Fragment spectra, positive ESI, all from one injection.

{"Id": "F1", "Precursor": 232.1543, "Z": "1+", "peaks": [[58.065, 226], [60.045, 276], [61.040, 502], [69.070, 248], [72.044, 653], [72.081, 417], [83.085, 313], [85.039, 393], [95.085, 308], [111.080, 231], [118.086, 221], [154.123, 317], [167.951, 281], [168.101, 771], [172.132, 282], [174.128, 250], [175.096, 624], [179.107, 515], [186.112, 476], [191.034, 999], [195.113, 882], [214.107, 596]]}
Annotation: Best ion formula, uncertain: C11H22NO4+. Retention 91 s.
Fragment ions: m/z 69.070 C5H9+ | m/z 83.085 C6H11+ | m/z 95.085 C7H11+ | m/z 111.080 C7H11O+ | m/z 154.123 C9H16NO+ loss of C2H6O3 | m/z 168.101 C9H14NO2+ loss of C2H8O2 | m/z 175.096 C8H15O4+ loss of C3H7N | m/z 179.107 C11H15O2+ loss of 2 H2O + NH3 | m/z 186.112 C9H16NO3+ loss of C2H6O

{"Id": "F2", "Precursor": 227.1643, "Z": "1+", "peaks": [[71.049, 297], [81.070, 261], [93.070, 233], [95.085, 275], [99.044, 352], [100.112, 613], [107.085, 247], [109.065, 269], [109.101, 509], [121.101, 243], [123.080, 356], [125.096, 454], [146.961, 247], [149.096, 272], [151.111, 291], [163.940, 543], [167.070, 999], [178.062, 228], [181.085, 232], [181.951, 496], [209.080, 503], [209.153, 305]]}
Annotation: Ion C13H23O3+, likely [M+H]+ of C13H22O3; structure open. Retention 89 s.
Fragment ions: m/z 71.049 C4H7O+ | m/z 81.070 C6H9+ | m/z 93.070 C7H9+ | m/z 95.085 C7H11+ | m/z 99.044 C5H7O2+ | m/z 107.085 C8H11+ | m/z 109.065 C7H9O+ | m/z 109.101 C8H13+ | m/z 121.101 C9H13+ | m/z 123.080 C8H11O+ | m/z 125.096 C8H13O+ | m/z 149.096 C10H13O+ loss of C3H10O2 | m/z 151.111 C10H15O+ loss of C3H8O2 | m/z 209.153 C13H21O2+ loss of H2O

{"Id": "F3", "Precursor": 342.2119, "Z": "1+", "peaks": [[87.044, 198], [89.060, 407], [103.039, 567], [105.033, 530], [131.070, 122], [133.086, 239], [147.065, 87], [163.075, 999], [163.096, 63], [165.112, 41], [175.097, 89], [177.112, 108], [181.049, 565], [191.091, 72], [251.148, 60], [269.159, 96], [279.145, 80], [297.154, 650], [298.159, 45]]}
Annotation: Ion C14H32NO8+, likely [M+NH4]+ of C14H28O8; structure open. Retention 92 s.
Ranked candidates for C14H28O8 [M+NH4]+: CCOC(=O)COCCOCCOCCOCCOCCO 12% | not listed 88%
Fragment ions: m/z 87.044 C4H7O2+ | m/z 89.060 C4H9O2+ | m/z 103.039 C4H7O3+ | m/z 105.033 C7H5O+ | m/z 131.070 C6H11O3+ | m/z 133.086 C6H13O3+ | m/z 147.065 C6H11O4+ | m/z 163.075 C10H11O2+ | m/z 163.096 C7H15O4+ | m/z 165.112 C7H17O4+ | m/z 175.097 C8H15O4+ | m/z 177.112 C8H17O4+ | m/z 181.049 C9H9O4+ | m/z 251.148 C11H23O6+ loss of C3H9NO2 | m/z 269.159 C11H25O7+ loss of C3H7NO | m/z 297.154 C12H25O8+ loss of C2H7N

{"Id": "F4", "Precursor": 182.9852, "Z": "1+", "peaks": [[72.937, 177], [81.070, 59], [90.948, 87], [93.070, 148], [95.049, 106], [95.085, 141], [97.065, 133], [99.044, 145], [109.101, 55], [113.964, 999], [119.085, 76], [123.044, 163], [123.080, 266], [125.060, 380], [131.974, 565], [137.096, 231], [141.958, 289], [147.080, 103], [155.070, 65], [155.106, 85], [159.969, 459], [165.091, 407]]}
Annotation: Reads as iron adduct ion (FeC5H7N2O2+). Retention 90 s.

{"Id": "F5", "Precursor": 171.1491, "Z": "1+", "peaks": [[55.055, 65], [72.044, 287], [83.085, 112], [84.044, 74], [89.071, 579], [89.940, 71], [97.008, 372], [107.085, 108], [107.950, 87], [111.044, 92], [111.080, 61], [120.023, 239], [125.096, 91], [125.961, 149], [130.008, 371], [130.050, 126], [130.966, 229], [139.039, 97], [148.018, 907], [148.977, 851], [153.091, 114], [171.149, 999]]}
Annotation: Best ion formula, uncertain: C9H19N2O+. A better scan would help confirm this. Much of the strong signal is not assigned to this ion. Retention 92 s.

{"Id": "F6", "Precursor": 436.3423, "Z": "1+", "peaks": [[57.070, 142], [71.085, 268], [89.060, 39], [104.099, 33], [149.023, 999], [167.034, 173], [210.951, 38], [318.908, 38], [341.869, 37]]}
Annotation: Ion C26H46NO4+, likely [M+NH4]+ of C26H42O4; structure open. Likely class: Benzene and substituted derivatives. Retention 90 s.
Ranked candidates for C26H42O4 [M+NH4]+: Dinonyl phthalate, CCCCCCCCCOC(=O)c1ccccc1C(=O)OCCCCCCCCC 11% | Octyl decyl phthalate, CCCCCCCCCCOC(=O)c1ccccc1C(=O)OCCCCCCCC 5% | 1-O-heptyl 2-O-undecyl benzene-1,2-dicarboxylate, CCCCCCCCCCCOC(=O)c1ccccc1C(=O)OCCCCCCC 4% | bis(2-ethylheptyl) benzene-1,2-dicarboxylate, CCCCCC(CC)COC(=O)c1ccccc1C(=O)OCC(CC)CCCCC 3% | not listed 77%
Fragment ions: m/z 57.070 C4H9+ | m/z 71.085 C5H11+ | m/z 149.023 C8H5O3+ | m/z 167.034 C8H7O4+

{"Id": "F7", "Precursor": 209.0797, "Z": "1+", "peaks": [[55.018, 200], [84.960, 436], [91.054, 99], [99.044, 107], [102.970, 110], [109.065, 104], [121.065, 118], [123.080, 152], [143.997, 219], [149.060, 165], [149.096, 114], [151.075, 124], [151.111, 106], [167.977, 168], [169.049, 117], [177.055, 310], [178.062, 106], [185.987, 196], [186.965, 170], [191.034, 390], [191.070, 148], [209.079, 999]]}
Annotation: Neutral losses: H2O to 191.070, CH4O to 177.055, C2H4O2 to 149.060, C3H2O3 to 123.080. By mass alone: 151.075 C9H11O2+, 149.096 C10H13O+, 123.080 C8H11O+, 121.065 C8H9O+, 109.065 C7H9O+, 99.044 C5H7O2+, 91.054 C7H7+, 55.018 C3H3O+. Commonly read as 91.054 (benzyl or tropylium), though other structures fit. Retention 93 s.

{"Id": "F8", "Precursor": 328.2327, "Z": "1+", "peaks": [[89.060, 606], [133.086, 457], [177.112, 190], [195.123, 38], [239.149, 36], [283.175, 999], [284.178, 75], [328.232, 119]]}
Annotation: Tentatively CCOCCOCCOCCOCCOCCOCCO (C14H30O7, [M+NH4]+). Likely class: Organooxygen compounds. Retention 90 s.
Ranked candidates for C14H30O7 [M+NH4]+: CCOCCOCCOCCOCCOCCOCCO 63% | not listed 37%
Fragment ions: m/z 89.060 C4H9O2+ | m/z 133.086 C6H13O3+ | m/z 177.112 C8H17O4+ | m/z 283.175 C12H27O7+ loss of C2H7N | m/z 328.232 C14H34NO7+ (precursor)

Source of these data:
Source given for the study: built environment
Instrument: Q Exactive
Preparation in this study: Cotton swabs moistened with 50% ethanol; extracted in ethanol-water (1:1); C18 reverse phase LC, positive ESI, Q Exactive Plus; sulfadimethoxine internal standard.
Material: plastic surface swab
Surface location: water_fountain
Extract: 50% ethanol
Setting: research building
Method: C18 positive ESI Q Exactive Plus
Dataset: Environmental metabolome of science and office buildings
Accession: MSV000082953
